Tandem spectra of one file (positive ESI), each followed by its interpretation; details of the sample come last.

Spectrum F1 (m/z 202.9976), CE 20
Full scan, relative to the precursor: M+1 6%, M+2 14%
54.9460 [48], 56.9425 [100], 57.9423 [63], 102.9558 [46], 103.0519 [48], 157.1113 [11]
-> Likely inorganic or metal-containing ion. Confidence 0.65. RT = 1330 s

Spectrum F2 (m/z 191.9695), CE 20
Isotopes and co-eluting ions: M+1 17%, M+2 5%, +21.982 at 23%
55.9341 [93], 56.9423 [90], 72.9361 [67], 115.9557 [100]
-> Likely inorganic or metal-containing ion. Confidence 0.65. RT = 1330 s

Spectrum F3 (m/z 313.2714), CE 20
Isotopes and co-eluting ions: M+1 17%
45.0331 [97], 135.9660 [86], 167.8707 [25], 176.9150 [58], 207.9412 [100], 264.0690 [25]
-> Ion formula probably C19H37O3+. A better scan would help confirm this. Some main peaks are unassigned, so the spectrum may be mixed. RT = 1330 s

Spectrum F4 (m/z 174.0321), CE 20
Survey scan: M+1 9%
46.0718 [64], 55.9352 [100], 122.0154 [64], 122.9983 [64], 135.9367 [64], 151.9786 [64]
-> Ion formula probably C5H8N3O2S+. A better scan would help confirm this. Some main peaks are unassigned, so the spectrum may be mixed. RT = 1330 s

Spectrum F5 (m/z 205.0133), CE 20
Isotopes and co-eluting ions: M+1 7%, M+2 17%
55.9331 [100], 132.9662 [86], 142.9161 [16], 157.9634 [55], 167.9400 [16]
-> Likely inorganic or metal-containing ion. Confidence 0.65. RT = 1330 s

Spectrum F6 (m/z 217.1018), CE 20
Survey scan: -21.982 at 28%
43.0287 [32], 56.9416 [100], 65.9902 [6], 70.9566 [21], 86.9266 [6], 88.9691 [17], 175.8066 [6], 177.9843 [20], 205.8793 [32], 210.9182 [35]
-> Likely inorganic or metal-containing ion. A better scan would help confirm this. Confidence 0.78. RT = 1330 s

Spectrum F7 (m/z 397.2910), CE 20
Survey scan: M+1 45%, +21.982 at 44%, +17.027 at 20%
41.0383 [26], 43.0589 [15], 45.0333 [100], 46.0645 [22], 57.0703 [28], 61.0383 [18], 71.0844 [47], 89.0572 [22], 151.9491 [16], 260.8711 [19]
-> Assigned ions: 71.0844 C5H11+, 57.0703 C4H9+, 45.0333 C2H5O+, 41.0383 C3H5+. Ion formula probably C23H41O5+. Confidence 0.54. RT = 1331 s.
Candidates for C23H40O5 [M+H]+, with the chance of each: CCCCC(CCCC)c1ccc(OCCOCCOCCOCCO)cc1, p=6%; nonoxynol 4, CCCCCCCCCc1ccc(OCCOCCOCCOCCO)cc1, p=4%; not listed, p=90%

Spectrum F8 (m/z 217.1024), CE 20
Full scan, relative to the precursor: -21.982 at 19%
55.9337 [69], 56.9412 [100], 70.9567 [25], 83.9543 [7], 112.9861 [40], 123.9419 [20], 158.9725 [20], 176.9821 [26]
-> Likely inorganic or metal-containing ion. Confidence 0.80. RT = 1331 s

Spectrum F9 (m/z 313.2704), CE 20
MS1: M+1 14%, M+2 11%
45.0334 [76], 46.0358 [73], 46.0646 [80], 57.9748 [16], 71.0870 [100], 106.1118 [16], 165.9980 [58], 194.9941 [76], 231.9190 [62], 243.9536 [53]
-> Ion formula probably C19H37O3+. A better scan would help confirm this. Some main peaks are unassigned, so the spectrum may be mixed. RT = 1331 s

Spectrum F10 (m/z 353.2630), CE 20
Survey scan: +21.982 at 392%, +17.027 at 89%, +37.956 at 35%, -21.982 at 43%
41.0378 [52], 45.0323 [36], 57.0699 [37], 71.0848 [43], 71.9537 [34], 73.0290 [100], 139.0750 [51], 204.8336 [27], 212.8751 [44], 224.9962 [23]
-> Fragments with one fitting formula: 71.0848 C5H11+, 57.0699 C4H9+, 41.0378 C3H5+. RT = 1331 s

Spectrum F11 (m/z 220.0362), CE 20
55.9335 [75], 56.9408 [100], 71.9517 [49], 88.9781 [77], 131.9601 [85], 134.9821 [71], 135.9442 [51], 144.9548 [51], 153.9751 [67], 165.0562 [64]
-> Likely inorganic or metal-containing ion. Confidence 0.65. RT = 1331 s

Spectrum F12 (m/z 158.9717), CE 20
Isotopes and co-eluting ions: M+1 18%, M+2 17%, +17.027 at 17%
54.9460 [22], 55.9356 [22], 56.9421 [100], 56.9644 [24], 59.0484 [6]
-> Likely inorganic or metal-containing ion. Confidence 0.65. RT = 1331 s

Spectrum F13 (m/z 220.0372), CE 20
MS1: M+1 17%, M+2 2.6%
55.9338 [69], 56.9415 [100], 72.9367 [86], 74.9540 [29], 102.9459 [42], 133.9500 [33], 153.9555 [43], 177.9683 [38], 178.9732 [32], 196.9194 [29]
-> Likely inorganic or metal-containing ion. Confidence 0.65. RT = 1332 s

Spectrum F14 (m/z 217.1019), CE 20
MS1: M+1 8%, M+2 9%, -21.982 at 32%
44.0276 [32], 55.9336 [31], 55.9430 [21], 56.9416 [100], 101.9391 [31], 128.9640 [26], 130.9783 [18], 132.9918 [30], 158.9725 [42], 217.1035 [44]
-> Likely inorganic or metal-containing ion. A better scan would help confirm this. Confidence 0.78. RT = 1332 s

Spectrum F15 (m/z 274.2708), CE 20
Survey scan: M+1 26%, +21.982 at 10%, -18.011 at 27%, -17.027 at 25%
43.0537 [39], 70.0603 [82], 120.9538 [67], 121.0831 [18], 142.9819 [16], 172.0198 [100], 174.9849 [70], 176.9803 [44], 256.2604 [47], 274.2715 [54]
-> Losses from the precursor: H2O to 256.2604. Fragments with one fitting formula: 43.0537 C3H7+. RT = 1332 s

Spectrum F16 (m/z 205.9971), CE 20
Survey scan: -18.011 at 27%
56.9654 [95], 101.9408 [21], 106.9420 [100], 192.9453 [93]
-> Likely inorganic or metal-containing ion. Confidence 0.65. RT = 1332 s

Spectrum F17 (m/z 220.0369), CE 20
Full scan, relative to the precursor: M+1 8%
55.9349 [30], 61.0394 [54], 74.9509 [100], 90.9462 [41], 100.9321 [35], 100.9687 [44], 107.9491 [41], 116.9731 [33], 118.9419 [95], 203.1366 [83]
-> Likely inorganic or metal-containing ion. Confidence 0.65. RT = 1332 s

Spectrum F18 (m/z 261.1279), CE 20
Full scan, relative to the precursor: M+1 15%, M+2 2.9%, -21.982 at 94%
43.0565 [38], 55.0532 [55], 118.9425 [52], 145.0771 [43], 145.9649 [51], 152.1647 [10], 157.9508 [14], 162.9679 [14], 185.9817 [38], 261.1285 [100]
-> Ion formula probably C10H22NaO6+. This ion alone may not settle the call. Some main peaks are unassigned, so the spectrum may be mixed. RT = 1332 s

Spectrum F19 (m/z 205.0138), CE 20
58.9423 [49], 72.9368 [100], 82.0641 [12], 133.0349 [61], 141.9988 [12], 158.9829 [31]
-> Likely inorganic or metal-containing ion. Confidence 0.65. RT = 1332 s

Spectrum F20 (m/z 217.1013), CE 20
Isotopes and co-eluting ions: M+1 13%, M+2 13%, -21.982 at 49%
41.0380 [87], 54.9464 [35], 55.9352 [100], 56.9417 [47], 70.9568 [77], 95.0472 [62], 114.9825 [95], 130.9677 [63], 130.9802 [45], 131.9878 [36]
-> Likely inorganic or metal-containing ion. A better scan would help confirm this. Confidence 0.73. RT = 1332 s

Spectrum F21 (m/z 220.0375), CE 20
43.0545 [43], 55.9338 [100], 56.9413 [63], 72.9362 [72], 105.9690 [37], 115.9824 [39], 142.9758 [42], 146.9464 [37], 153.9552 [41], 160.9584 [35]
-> Likely inorganic or metal-containing ion. Confidence 0.65. RT = 1333 s

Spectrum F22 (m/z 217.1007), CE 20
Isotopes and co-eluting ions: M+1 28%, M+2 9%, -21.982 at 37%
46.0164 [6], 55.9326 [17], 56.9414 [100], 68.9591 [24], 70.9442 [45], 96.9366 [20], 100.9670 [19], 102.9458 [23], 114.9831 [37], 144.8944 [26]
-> Likely inorganic or metal-containing ion. A better scan would help confirm this. Confidence 0.78. RT = 1333 s

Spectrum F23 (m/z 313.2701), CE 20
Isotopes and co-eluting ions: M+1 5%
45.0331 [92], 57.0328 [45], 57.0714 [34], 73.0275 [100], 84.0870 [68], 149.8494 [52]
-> Ion formula probably C19H37O3+. A better scan would help confirm this. Confidence 0.86. RT = 1333 s

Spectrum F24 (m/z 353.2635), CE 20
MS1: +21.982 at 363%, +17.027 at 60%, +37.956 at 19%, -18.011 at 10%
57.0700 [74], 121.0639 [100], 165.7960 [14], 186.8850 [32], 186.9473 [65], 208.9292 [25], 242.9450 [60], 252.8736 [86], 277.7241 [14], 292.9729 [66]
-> Fragments with one fitting formula: 121.0639 C8H9O+, 57.0700 C4H9+. RT = 1333 s

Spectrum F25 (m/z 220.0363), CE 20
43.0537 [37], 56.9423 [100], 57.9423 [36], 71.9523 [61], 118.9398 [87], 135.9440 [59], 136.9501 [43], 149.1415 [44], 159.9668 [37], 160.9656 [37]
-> Likely inorganic or metal-containing ion. Confidence 0.65. RT = 1333 s

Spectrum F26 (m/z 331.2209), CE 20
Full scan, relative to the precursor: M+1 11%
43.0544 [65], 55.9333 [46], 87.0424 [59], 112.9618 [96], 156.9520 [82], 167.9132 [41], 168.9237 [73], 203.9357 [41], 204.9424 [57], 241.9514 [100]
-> Fragments with one fitting formula: 43.0544 C3H7+. RT = 1333 s

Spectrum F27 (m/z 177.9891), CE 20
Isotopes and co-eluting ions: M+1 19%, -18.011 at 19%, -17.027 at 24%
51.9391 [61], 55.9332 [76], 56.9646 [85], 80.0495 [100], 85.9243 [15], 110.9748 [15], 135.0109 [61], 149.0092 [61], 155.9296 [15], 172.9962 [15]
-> Likely inorganic or metal-containing ion. A better scan would help confirm this. Confidence 0.78. RT = 1334 s

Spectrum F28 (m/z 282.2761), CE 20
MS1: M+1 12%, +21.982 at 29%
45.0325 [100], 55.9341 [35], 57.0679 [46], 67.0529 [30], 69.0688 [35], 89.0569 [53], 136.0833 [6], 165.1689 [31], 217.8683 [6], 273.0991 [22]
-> Peaks explained: 69.0688 C5H9+, 67.0529 C5H7+, 45.0325 C2H5O+. Ion formula probably C18H36NO+. Some main peaks are unassigned, so the spectrum may be mixed. RT = 1334 s

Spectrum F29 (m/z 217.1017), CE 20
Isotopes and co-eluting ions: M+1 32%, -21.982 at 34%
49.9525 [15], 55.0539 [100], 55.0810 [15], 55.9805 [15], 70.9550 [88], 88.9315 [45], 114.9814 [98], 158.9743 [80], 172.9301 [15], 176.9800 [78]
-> Likely inorganic or metal-containing ion. A better scan would help confirm this. Confidence 0.78. RT = 1334 s

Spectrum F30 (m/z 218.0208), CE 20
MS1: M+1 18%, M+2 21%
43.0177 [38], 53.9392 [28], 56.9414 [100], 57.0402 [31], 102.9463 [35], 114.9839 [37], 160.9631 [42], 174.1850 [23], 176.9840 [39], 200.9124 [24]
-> Likely inorganic or metal-containing ion. Confidence 0.65. RT = 1334 s

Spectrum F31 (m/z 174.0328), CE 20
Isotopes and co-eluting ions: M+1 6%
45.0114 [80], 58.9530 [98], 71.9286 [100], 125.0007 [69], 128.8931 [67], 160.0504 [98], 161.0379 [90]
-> Likely inorganic or metal-containing ion. A better scan would help confirm this. Confidence 0.75. RT = 1334 s

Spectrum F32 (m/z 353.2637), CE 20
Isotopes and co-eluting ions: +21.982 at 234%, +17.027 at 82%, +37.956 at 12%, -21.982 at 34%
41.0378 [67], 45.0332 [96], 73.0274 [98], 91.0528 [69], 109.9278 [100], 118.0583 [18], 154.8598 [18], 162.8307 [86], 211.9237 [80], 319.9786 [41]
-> Fragments with one fitting formula: 73.0274 C3H5O2+, 45.0332 C2H5O+, 41.0378 C3H5+. RT = 1334 s

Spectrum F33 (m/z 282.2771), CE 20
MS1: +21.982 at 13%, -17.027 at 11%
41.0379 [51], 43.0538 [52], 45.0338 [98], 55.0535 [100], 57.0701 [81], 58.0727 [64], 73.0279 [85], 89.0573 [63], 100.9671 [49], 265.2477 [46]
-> Ion formula C18H36NO+; adduct and structure open. A better scan would help confirm this. RT = 1335 s

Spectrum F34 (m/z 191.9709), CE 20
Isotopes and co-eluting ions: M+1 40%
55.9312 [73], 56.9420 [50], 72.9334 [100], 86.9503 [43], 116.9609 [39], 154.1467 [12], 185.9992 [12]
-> Likely inorganic or metal-containing ion. Confidence 0.65. RT = 1335 s

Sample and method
Organism: Homo sapiens
Instrument: Bruker TIMS tof MS
Preparation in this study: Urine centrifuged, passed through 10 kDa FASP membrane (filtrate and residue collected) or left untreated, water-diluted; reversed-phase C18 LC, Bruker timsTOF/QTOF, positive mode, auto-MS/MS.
Material: urine
Extract: FASP residue (concentrate)
Sample: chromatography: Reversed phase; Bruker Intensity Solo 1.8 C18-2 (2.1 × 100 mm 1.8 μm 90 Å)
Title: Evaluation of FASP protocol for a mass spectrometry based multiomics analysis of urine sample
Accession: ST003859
